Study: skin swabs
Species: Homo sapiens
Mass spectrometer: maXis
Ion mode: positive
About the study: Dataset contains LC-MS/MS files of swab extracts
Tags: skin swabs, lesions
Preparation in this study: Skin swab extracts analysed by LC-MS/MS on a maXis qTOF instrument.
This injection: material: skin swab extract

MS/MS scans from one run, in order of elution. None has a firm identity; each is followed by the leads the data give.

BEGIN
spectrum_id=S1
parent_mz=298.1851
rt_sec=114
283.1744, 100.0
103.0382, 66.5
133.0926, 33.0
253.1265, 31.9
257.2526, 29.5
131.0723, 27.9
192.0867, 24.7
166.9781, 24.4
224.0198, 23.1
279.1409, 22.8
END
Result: Mass differences fit C2H7N to 253.1265.

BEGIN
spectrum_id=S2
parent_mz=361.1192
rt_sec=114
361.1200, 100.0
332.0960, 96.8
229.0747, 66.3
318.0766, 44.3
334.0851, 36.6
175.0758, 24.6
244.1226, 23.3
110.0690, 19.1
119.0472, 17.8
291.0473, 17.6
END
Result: Mass differences fit C5H8O4 to 229.0747.

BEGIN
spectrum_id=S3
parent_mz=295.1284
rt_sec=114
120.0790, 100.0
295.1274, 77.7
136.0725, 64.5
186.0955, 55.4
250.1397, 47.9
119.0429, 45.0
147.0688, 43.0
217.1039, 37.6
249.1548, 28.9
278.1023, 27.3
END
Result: [M+H]+ of C14H18N2O5; a weak lead is Glutamylphenylalanine, NC(CCC(=O)NC(Cc1ccccc1)C(=O)O)C(=O)O or something close to it. Estimated probability 0.59.
Annotated peaks: 120.0790: C8H10N+; 278.1023: C14H16NO5+ (loss of NH3); 295.1274: precursor
Ranked candidates for C14H18N2O5 [M+H]+: Glutamylphenylalanine, NC(CCC(=O)NC(Cc1ccccc1)C(=O)O)C(=O)O, p=43%; not listed, p=57%

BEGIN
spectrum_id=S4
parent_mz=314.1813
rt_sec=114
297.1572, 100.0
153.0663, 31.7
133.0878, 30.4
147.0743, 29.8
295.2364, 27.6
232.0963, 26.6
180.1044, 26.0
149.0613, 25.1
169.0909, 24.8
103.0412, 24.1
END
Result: The ion is C12H28NO8+. This scan alone may not settle the call.

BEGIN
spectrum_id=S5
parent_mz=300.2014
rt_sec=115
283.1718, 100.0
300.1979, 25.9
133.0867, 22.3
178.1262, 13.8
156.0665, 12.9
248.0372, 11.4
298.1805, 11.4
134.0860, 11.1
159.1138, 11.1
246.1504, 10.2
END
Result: Tentative composition C12H30NO7+. Another ion of the same compound would help confirm this. Estimated probability 0.89.
Annotated peaks: 133.0867: C6H13O3+; 156.0665: C7H10NO3+; 283.1718: C12H27O7+ (loss of NH3); 300.1979: precursor

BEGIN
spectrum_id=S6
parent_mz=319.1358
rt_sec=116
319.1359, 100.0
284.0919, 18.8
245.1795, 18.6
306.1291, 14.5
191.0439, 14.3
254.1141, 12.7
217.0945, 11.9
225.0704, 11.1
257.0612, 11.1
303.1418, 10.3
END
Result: Tentative composition C12H24NaO8+. Another ion of the same compound would help confirm this.

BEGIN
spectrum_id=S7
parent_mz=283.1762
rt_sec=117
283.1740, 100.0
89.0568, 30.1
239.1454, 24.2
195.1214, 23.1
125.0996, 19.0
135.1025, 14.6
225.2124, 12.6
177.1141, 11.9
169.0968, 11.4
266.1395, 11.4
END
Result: Tentative composition C12H27O7+. Some main peaks are unassigned, so the spectrum may be mixed.

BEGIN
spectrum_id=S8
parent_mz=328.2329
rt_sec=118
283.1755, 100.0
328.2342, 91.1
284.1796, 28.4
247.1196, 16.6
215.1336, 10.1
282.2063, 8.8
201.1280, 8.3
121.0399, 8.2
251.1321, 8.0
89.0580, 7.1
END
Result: Tentative composition C14H34NO7+. This scan alone may not settle the call. Estimated probability 0.70.
Annotated peaks: 89.0580: C4H9O2+; 283.1755: C12H27O7+ (loss of C2H7N); 328.2342: precursor
Ranked candidates for C14H30O7 [M+NH4]+: CCOCCOCCOCCOCCOCCOCCO, p=38%; not listed, p=62%

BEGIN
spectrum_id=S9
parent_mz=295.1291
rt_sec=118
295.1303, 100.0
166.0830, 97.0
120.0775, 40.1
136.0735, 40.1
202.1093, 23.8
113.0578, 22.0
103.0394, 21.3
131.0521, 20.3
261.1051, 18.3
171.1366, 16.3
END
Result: Ion C14H19N2O5+, likely [M+H]+ of C14H18N2O5; structure open. Likely class: Carboxylic acids and derivatives. Estimated probability 0.89.
Annotated peaks: 103.0394: C4H7O3+; 113.0578: C6H9O2+; 295.1303: precursor
Ranked candidates for C14H18N2O5 [M+H]+: Glutamylphenylalanine, NC(CCC(=O)NC(Cc1ccccc1)C(=O)O)C(=O)O, p=43%; CC(=O)NC(CO)C(=O)NC(Cc1ccccc1)C(=O)O, p=8%; 4-amino-4-[(1-carboxy-2-phenylethyl)carbamoyl]butanoic acid, NC(CCC(=O)O)C(=O)NC(Cc1ccccc1)C(=O)O, p=7%; not listed, p=42%

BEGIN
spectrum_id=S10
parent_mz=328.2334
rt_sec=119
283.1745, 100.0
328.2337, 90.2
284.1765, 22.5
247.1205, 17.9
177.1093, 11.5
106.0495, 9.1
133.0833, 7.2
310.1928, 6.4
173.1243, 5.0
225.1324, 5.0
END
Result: Ion C14H34NO7+, likely [M+NH4]+ of C14H30O7; structure open. This scan alone may not settle the call. Estimated probability 0.72.
Annotated peaks: 225.1324: C9H21O6+; 283.1745: C12H27O7+ (loss of C2H7N); 328.2337: precursor
Ranked candidates for C14H30O7 [M+NH4]+: CCOCCOCCOCCOCCOCCOCCO, p=44%; not listed, p=56%

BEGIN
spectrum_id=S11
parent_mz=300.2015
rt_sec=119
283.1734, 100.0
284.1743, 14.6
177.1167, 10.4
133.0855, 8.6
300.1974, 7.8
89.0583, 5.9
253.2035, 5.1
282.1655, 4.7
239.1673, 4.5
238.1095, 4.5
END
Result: Tentative composition C12H30NO7+. Another ion of the same compound would help confirm this. Estimated probability 0.88.
Annotated peaks: 89.0583: C4H9O2+; 133.0855: C6H13O3+; 283.1734: C12H27O7+ (loss of NH3)

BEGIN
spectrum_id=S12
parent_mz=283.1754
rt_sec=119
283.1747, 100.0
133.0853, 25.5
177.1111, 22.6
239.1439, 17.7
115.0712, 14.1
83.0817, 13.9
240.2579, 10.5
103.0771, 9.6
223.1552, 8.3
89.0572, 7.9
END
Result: Ion C12H27O7+, likely [M+H]+ of C12H26O7; structure open.

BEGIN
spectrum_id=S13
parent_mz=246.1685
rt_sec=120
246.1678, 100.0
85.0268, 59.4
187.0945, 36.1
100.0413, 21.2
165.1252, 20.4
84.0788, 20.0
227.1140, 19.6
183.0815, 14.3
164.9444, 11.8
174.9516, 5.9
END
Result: Tentative composition C12H24NO4+. Estimated probability 0.84.
Annotated peaks: 84.0788: C5H10N+; 85.0268: C4H5O2+; 165.1252: C11H17O+ (loss of CH7NO3); 187.0945: C9H15O4+ (loss of C3H9N); 246.1678: precursor

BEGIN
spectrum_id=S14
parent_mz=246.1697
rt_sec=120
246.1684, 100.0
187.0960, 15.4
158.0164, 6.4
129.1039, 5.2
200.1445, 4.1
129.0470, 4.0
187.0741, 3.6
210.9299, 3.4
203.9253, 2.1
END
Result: Tentative composition C12H24NO4+.

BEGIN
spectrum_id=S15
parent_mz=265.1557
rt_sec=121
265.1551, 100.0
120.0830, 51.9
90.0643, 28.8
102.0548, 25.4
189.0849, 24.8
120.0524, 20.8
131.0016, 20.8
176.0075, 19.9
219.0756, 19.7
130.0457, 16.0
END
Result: Tentative composition C14H21N2O3+. This scan alone may not settle the call.
